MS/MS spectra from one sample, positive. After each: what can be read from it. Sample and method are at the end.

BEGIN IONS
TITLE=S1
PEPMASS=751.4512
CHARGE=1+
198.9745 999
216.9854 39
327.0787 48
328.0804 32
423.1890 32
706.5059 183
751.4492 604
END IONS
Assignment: Ranked ion formulas (unconfirmed): C41H64N2NaO9+, score 0.13. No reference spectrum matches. Eluted at 431 s.

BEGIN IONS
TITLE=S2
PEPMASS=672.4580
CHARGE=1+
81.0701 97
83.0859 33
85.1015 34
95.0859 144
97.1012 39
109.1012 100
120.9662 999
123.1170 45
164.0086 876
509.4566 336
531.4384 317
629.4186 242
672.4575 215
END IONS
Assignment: The ion is C34H68NNaO8P+. Class: Glycerophospholipids. Estimated probability 1.00. Eluted at 432 s.
Annotated peaks: 81.0701 C6H9+; 95.0859 C7H11+; 109.1012 C8H13+; 123.1170 C9H15+; 164.0086 C2H8NNaO4P+; 531.4384 C32H60NaO4+; 629.4186 C32H63NaO8P+; 672.4575 C34H68NNaO8P+ precursor

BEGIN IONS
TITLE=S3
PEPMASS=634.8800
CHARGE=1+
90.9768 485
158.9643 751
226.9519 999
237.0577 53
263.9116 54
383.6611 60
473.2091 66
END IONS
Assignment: Likely inorganic or metal-containing ion. Estimated probability 0.80. Eluted at 433 s.

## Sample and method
Organism: Bacillus subtilis
MS platform: Q Exactive
Medium: LB
Project: Bacilus subtilis fungus interaction II
